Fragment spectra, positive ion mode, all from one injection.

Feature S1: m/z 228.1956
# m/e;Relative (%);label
105.0335;100;
95.0855;72;C7H11+ (loss of C6H15NO2)
175.1481;54;C13H19+ (loss of 2 H2O + NH3)
109.1011;48;C8H13+ (loss of C5H13NO2)
81.0700;29;C6H9+ (loss of C7H17NO2)
193.1586;26;C13H21O+ (loss of H2O + NH3)
83.0856;25;C6H11+ (loss of C7H15NO2)
97.1011;21;C7H13+ (loss of C6H13NO2)
133.1011;17;C10H13+ (loss of C3H13NO2)
119.0855;14;C9H11+ (loss of C4H15NO2)
228.1960;10;C13H26NO2+ precursor
151.1481;10;C11H19+ (loss of C2H7NO2)
93.0698;9;C7H9+ (loss of C6H17NO2)
147.1167;9;C11H15+ (loss of C2H11NO2)
211.1692;8;C13H23O2+ (loss of NH3)
111.0804;8;C7H11O+ (loss of C6H15NO)
137.0960;7;
97.0648;7;C6H9O+ (loss of C7H17NO)
123.1167;6;C9H15+ (loss of C4H11NO2)
107.0854;6;C8H11+ (loss of C5H15NO2)
149.1324;5;C11H17+ (loss of C2H9NO2)
135.1168;5;C10H15+ (loss of C3H11NO2)
85.0648;5;C5H9O+ (loss of C8H17NO)
91.0542;5;C7H7+ (loss of C6H19NO2)
105.0696;4;C8H9+ (loss of C5H17NO2)
121.1011;4;C9H13+ (loss of C4H13NO2)
79.0544;4;
123.0804;4;
Interpretation: Ion formula C13H26NO2+; adduct and structure open. Likely class: Fatty Acyls. Confidence 1.00. It comes off at 223 s.

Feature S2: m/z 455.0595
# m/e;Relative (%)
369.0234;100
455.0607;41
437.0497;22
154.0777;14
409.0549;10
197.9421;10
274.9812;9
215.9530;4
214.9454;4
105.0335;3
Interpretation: Neutral losses: H2O to 437.0497. Tentative formulas, best first: C22H20BrN2O4+ 0.30. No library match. It comes off at 226 s.

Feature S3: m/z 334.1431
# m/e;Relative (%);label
227.0702;100;C14H11O3+ (loss of C7H9N)
120.0807;74;C8H10N+
167.0338;33;
149.0232;12;C8H5O3+ (loss of C13H15N)
179.1065;10;C11H15O2+ (loss of C10H5NO)
108.0807;8;C7H10N+
Interpretation: Ion C21H20NO3+, likely [M+H]+ of C21H19NO3; structure open. Confidence 0.86. It comes off at 220 s.
Structure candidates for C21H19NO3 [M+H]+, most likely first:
- CC(=O)NC(Cc1ccccc1)C(=O)Oc1ccc2ccccc2c1: 42%
- 2-hydroxy-4-[3-[(3-methylanilino)methyl]phenyl]benzoic acid, Cc1cccc(NCc2cccc(-c3ccc(C(=O)O)c(O)c3)c2)c1: 6%
- something else: 52%

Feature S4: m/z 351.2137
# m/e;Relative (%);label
351.2143;100;C18H32NaO5+ precursor
333.2038;6;C18H30NaO4+ (loss of H2O)
305.1080;4;
333.1050;1;
274.9810;1;
275.0974;1;
81.0700;1;C6H9+
217.1420;1;
95.0853;1;C7H11+
315.1944;1;
105.0702;1;C8H9+
Interpretation: Tentative composition C18H32NaO5+. Confidence 0.82. It comes off at 220 s.

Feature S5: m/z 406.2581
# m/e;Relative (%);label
135.0803;100;C9H11O+
180.1382;21;C11H18NO+
227.0702;15;
267.1376;10;
167.0339;7;C8H7O4+
113.0596;7;C6H9O2+
192.1384;5;C12H18NO+
191.1061;5;C12H15O2+
209.1175;4;C12H17O3+ (loss of C11H19NO2)
107.0497;4;C7H7O+
161.0812;4;
173.0962;4;
235.0969;3;
Interpretation: Tentative composition C23H36NO5+. Confidence 0.80. It comes off at 225 s.

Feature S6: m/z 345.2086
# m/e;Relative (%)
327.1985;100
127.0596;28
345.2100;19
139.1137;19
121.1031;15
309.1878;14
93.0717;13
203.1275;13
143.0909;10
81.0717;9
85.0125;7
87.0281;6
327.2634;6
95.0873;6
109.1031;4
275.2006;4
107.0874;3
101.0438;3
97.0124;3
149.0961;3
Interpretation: Neutral losses: H2O to 327.1985, 2 H2O to 309.1878. Tentative formulas, best first: C18H33O4S+ 0.15. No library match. It comes off at 225 s.

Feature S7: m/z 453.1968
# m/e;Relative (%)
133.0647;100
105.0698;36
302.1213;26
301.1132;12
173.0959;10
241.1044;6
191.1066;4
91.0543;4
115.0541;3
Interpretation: Small ions: 105.0698 C8H9+. Tentative formulas, best first: C20H29N4O8+ 0.23. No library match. It comes off at 229 s.

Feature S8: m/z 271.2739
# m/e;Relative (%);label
240.2321;100;C15H30NO+ (loss of CH5N)
271.2740;36;C16H35N2O+ precursor
254.2477;14;C16H32NO+ (loss of NH3)
95.0855;3;
Interpretation: [M+H]+ of C16H34N2O; a weak lead is N-[3-(methylamino)propyl]dodecanamide, CCCCCCCCCCCC(=O)NCCCNC or something close to it. Confidence 0.67. It comes off at 238 s.
Structure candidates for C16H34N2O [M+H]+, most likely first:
- N-[3-(methylamino)propyl]dodecanamide, CCCCCCCCCCCC(=O)NCCCNC: 67%
- something else: 33%

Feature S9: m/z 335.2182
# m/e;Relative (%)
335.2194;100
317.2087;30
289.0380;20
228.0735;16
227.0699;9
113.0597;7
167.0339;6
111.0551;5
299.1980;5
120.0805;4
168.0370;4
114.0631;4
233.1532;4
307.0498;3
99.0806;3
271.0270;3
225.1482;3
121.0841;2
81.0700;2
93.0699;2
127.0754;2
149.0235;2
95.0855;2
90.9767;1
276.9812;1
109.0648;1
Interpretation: Neutral losses: H2O to 317.2087, 2 H2O to 299.1980. Small ions: 127.0754 C7H11O2+, 120.0805 C8H10N+, 113.0597 C6H9O2+, 111.0551 C5H7N2O+, 99.0806 C6H11O+, 95.0855 C7H11+, 93.0699 C7H9+, 81.0700 C6H9+. Formula: undetermined. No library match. It comes off at 236 s.

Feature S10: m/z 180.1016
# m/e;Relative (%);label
180.1017;100;C10H14NO2+ precursor
152.0706;79;C8H10NO2+ (loss of C2H4)
137.0471;22;C7H7NO2+•
165.0785;21;C9H11NO2+•
136.0839;6;
120.0443;5;C7H6NO+ (loss of C3H8O)
Interpretation: Tentatively ethyl 4-(methylamino)benzoate, CCOC(=O)c1ccc(NC)cc1 (C10H13NO2, [M+H]+). Likely class: Benzene and substituted derivatives. Confidence 0.54. It comes off at 221 s.
Structure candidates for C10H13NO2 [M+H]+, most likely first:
- ethyl 4-(methylamino)benzoate, CCOC(=O)c1ccc(NC)cc1: 54%
- something else: 46%

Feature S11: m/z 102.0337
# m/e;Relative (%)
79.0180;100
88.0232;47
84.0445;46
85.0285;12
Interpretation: Tentative composition C7H4N+. This ion alone may not settle the call. Much of the strong signal is not assigned to this ion. It comes off at 220 s.

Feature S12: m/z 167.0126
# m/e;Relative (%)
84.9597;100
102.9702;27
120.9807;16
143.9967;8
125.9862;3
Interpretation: Reads as inorganic or metal-containing ion. Confidence 0.80. It comes off at 223 s.

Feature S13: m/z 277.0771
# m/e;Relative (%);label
277.0775;100;C19H14Cl+ precursor
165.0698;100;C13H9+ (loss of C6H5Cl)
242.1088;22;C19H14+•
241.1011;22;C19H13+ (loss of HCl)
199.0307;13;C13H8Cl+ (loss of C6H6)
143.0703;11;
93.0699;10;C7H9+ (loss of C12H5Cl)
107.0854;9;
121.1012;8;
135.1167;8;
95.0855;7;
81.0700;6;
149.1324;6;
173.0959;6;
259.2053;5;
79.0543;5;C6H7+ (loss of C13H7Cl)
105.0698;4;C8H9+ (loss of C11H5Cl)
109.1011;4;
135.0440;4;
133.1010;4;
119.0855;3;
147.1167;3;
Interpretation: Tentatively (2-Chlorophenyl)diphenylmethanol, OC(c1ccccc1)(c1ccccc1)c1ccccc1Cl (C19H15ClO, [M+H-H2O]+). Likely class: Triphenyl compounds. Confidence 0.65. It comes off at 220 s.
Structure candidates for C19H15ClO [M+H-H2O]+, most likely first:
- (2-Chlorophenyl)diphenylmethanol, OC(c1ccccc1)(c1ccccc1)c1ccccc1Cl: 65%
- (4-chlorophenyl)-diphenylmethanol, OC(c1ccccc1)(c1ccccc1)c1ccc(Cl)cc1: 3%
- something else: 32%

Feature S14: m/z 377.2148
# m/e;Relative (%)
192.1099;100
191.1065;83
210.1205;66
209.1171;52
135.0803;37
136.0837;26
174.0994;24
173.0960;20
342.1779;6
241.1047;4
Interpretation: Ion formula C21H30NO5+; adduct and structure open. What was isolated is the M+1 isotope of that ion. It comes off at 226 s.

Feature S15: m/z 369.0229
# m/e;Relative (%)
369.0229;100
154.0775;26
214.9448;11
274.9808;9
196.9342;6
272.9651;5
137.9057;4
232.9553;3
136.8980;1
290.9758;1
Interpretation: Reads as inorganic or metal-containing ion. Confidence 0.80. It comes off at 231 s.

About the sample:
Source: Homo sapiens
MS platform: Q Exactive
Run details: clinical group: no disease reported; method: C18 reverse phase, ESI positive, Q Exactive; extract: methanol-water (1:1); material: tooth powder
Study: phase2 1000 teeth
Repository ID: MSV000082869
